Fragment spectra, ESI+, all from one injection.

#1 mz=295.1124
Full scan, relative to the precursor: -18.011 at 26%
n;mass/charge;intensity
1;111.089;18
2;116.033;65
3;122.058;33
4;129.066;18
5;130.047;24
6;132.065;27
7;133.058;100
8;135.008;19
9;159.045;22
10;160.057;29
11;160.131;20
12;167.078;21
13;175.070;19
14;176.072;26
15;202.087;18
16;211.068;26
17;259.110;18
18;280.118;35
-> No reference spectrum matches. Formula: undetermined. Small ions: 132.065 C5H10NO3+, 116.033 C4H6NO3+. RT = 13.2 min CE 21.

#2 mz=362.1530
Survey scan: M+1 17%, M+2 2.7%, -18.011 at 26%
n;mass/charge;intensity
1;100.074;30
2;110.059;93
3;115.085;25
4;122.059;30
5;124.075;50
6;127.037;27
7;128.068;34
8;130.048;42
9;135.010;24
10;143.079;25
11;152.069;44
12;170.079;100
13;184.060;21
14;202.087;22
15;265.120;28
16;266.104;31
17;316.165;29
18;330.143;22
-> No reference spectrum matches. Formula: undetermined. Small ions: 130.048 C5H8NO3+, 124.075 C7H10NO+, 115.085 C5H11N2O+, 110.059 C6H8NO+. RT = 12.8 min CE 27.

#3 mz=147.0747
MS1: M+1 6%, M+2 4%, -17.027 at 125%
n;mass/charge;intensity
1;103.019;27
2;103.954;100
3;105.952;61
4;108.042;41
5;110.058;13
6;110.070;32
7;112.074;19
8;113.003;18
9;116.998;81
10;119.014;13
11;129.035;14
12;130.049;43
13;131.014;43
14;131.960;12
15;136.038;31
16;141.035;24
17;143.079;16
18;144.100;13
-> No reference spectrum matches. Formula: undetermined. Neutral losses: NH3 to 130.049. Small ions: 130.049 C5H8NO3+, 110.070 C5H8N3+. RT = 13.0 min CE 9.3.

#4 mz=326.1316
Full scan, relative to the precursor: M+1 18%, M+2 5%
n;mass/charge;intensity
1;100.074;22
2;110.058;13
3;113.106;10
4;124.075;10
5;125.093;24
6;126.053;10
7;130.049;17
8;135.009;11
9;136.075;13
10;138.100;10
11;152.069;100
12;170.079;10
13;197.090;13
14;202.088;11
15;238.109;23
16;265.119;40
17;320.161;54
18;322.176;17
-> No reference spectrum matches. Formula: undetermined. Neutral losses: C5H7NO3 to 197.090. Small ions: 130.049 C5H8NO3+, 124.075 C7H10NO+, 113.106 C6H13N2+. RT = 13.0 min CE 24.

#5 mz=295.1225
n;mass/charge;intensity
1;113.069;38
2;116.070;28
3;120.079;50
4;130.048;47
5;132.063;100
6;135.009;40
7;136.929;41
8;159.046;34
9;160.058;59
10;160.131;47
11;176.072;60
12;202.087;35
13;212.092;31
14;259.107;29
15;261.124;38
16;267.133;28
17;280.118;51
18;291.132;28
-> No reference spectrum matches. Formula: undetermined. Small ions: 132.063 C5H10NO3+, 130.048 C5H8NO3+, 120.079 C8H10N+, 116.070 C5H10NO2+. RT = 13.6 min CE 21.

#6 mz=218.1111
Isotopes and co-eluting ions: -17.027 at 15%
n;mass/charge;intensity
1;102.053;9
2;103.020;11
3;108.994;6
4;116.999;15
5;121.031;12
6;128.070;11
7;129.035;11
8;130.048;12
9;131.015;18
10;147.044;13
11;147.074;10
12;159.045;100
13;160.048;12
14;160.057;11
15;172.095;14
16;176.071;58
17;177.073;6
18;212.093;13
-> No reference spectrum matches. Formula: undetermined. Small ions: 147.074 C5H11N2O3+, 128.070 C6H10NO2+. RT = 13.2 min CE 15.

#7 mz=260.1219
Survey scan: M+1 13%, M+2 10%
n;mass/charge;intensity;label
1;100.075;20;C5H10NO+
2;101.071;20;C4H9N2O+
3;107.059;22;C6H7N2+
4;116.070;48;C5H10NO2+
5;118.085;16;C5H12NO2+
6;121.029;17;
7;130.048;100;C5H8NO3+
8;131.055;17;
9;131.079;21;
10;135.008;17;
11;136.930;18;
12;138.949;14;
13;141.034;17;
14;147.074;34;C5H11N2O3+
15;159.045;17;
16;164.928;19;
17;184.058;18;C8H10NO4+
18;220.111;14;
-> Ion C10H18N3O5+, likely [M+H]+ of C10H17N3O5; structure open. Class: Carboxylic acids and derivatives. A better scan would help confirm this. RT = 12.8 min CE 18.

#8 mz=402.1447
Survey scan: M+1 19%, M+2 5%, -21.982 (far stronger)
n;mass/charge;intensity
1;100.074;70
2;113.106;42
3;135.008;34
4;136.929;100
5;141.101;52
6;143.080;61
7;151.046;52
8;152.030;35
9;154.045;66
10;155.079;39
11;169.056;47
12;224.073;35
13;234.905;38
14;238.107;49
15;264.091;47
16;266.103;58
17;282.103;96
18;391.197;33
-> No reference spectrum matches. Formula: undetermined. Small ions: 143.080 C6H11N2O2+, 113.106 C6H13N2+. RT = 12.9 min CE 30.

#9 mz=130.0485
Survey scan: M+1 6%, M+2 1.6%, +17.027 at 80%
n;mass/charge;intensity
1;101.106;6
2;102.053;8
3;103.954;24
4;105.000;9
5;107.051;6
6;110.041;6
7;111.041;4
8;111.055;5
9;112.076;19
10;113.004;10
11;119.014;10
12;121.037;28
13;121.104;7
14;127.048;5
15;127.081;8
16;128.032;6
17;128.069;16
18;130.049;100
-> Best ion formula, uncertain: C5H8NO3+. RT = 13.0 min CE 8.

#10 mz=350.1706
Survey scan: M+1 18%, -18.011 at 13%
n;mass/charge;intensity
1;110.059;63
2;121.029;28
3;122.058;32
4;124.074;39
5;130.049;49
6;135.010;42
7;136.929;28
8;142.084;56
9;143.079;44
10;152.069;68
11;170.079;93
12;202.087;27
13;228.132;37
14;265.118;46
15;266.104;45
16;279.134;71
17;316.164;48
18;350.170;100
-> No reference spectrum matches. Formula: undetermined. Small ions: 130.049 C5H8NO3+. RT = 13.1 min CE 26.

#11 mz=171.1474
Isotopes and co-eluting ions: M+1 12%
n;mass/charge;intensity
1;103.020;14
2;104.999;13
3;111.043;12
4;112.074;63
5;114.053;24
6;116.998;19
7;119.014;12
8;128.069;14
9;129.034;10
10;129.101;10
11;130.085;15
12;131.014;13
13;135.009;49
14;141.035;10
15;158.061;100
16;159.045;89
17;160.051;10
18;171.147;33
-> Best ion formula, uncertain: C9H19N2O+. The call may need more than this one scan. Some main peaks are unassigned, so the spectrum may be mixed. RT = 13.6 min CE 11.

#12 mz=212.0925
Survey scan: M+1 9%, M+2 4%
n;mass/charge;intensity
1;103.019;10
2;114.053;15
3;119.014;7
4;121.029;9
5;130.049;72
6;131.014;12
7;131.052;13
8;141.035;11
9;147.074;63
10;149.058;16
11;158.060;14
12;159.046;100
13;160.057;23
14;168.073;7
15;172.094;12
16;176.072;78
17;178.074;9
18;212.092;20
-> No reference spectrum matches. Ranked ion formulas (unconfirmed): C7H18NO4S+ 0.31. Neutral losses: 2 H2O to 176.072, 3 H2O to 158.060. Small ions: 130.049 C5H8NO3+. RT = 12.9 min CE 14.5.

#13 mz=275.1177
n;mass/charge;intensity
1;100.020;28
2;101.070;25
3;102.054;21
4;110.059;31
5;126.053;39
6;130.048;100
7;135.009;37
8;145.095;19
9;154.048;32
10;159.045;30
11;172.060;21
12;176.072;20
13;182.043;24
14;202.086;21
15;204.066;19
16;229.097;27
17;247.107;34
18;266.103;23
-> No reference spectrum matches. Formula: undetermined. Small ions: 102.054 C4H8NO2+, 101.070 C4H9N2O+. RT = 12.8 min CE 20.

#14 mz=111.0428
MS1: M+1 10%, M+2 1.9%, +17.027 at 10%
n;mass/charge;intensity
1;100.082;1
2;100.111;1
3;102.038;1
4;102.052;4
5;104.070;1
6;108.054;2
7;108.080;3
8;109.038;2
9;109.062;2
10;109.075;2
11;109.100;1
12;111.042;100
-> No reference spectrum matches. Formula: undetermined. RT = 12.7 min CE 6.

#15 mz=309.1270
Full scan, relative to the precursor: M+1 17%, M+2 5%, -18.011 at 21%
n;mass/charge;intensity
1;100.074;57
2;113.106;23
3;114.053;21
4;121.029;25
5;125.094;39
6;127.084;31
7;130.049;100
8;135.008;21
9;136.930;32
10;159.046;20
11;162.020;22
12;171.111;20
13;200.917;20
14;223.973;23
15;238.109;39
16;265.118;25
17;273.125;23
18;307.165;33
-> Ion formula C11H21N2O8+; adduct and structure open. A better scan would help confirm this. RT = 13.1 min CE 22.

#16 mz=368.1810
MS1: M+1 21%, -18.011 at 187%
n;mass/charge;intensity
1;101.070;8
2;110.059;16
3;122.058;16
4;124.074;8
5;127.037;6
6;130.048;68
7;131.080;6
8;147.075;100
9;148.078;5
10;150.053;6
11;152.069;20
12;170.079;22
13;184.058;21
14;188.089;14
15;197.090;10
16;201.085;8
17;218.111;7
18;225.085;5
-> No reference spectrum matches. Formula: undetermined. Small ions: 147.075 C5H11N2O3+, 131.080 C5H11N2O2+, 130.048 C5H8NO3+, 101.070 C4H9N2O+. RT = 13.0 min CE 27.

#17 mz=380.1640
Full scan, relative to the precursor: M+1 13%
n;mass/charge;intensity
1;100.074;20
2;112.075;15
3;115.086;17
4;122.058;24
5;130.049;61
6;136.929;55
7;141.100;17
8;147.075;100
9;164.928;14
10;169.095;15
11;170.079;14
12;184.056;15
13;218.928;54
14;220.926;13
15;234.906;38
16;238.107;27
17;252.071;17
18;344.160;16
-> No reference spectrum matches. Formula: undetermined. Small ions: 147.075 C5H11N2O3+, 130.049 C5H8NO3+, 115.086 C5H11N2O+. RT = 12.7 min CE 28.

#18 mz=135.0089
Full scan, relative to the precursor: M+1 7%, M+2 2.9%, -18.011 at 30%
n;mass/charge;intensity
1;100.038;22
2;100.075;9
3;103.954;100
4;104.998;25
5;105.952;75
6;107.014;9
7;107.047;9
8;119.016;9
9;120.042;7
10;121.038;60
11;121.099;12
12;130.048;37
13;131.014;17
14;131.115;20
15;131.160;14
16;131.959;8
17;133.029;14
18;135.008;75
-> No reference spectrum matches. Formula: undetermined. Neutral losses: CH2O to 104.998. RT = 13.0 min CE 8.

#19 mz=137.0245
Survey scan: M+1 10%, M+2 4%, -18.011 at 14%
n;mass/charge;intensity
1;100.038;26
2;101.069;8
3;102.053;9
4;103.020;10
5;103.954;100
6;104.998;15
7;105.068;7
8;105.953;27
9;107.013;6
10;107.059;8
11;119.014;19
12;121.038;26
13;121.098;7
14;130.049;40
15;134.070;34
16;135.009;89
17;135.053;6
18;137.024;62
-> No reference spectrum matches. Formula: undetermined. Neutral losses: H2O to 119.014, CH4O to 104.998. RT = 13.3 min CE 8.5.

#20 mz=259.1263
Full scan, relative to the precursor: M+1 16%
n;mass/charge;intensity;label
1;102.053;14;C4H8NO2+
2;114.126;14;
3;116.069;10;
4;121.030;14;
5;128.068;9;
6;130.048;14;C5H8NO3+
7;135.008;20;
8;136.929;9;
9;142.048;13;C6H8NO3+
10;159.043;19;C10H7O2+
11;164.927;12;
12;170.078;16;
13;195.110;56;C10H15N2O2+
14;213.121;100;C10H17N2O3+
15;214.123;10;
16;252.161;17;
17;256.117;11;
18;259.128;13;precursor
-> Best ion formula, uncertain: C11H19N2O5+. This ion alone may not settle the call. RT = 13.6 min CE 18.

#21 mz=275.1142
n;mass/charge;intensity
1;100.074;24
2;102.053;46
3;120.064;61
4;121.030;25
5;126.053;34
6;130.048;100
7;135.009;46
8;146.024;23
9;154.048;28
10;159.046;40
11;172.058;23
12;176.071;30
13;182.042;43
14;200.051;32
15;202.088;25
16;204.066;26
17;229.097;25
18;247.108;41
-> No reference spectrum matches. Formula: undetermined. Small ions: 130.048 C5H8NO3+, 120.064 C4H10NO3+, 102.053 C4H8NO2+. RT = 12.7 min CE 20.

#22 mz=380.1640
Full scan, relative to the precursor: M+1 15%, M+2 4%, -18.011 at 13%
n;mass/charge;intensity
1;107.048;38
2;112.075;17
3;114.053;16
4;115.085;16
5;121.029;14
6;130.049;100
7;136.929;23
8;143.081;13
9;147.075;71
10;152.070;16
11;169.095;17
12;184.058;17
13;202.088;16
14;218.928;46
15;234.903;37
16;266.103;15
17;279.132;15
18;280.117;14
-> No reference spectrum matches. Formula: undetermined. Small ions: 147.075 C5H11N2O3+, 130.049 C5H8NO3+, 115.085 C5H11N2O+, 114.053 C5H8NO2+, 112.075 C6H10NO+. RT = 13.5 min CE 28.

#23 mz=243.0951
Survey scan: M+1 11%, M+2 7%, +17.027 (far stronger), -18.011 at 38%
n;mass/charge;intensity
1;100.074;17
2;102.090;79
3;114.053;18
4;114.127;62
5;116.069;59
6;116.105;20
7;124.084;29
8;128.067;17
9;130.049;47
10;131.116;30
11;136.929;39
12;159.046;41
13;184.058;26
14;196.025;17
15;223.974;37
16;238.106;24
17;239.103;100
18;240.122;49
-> Best ion formula, uncertain: C10H15N2O5+. This ion alone may not settle the call. Some main peaks are unassigned, so the spectrum may be mixed. RT = 13.0 min CE 17.

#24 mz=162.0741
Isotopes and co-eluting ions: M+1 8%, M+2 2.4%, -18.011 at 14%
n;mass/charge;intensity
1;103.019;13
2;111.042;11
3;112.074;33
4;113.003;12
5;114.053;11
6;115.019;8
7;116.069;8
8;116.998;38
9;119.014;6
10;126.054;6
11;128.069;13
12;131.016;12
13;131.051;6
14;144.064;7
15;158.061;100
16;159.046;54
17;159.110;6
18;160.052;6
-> Best ion formula, uncertain: C6H12NO4+. The call may need more than this one scan. Some main peaks are unassigned, so the spectrum may be mixed. RT = 13.5 min CE 10.5.

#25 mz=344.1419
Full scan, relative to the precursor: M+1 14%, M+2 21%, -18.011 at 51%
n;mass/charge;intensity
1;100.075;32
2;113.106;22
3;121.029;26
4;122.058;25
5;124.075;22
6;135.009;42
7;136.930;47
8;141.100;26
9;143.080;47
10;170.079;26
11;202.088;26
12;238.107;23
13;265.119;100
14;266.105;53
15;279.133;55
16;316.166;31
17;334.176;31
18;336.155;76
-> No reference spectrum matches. Formula: undetermined. Small ions: 143.080 C6H11N2O2+, 113.106 C6H13N2+, 100.075 C5H10NO+. RT = 12.8 min CE 25.

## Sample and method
Source: Homo sapiens
MS platform: Agilent 6550 QTOF
Sample: method: HILIC positive mode; material: follicular fluid; fertility status: Control; sample source: Follicular fluid
Dataset: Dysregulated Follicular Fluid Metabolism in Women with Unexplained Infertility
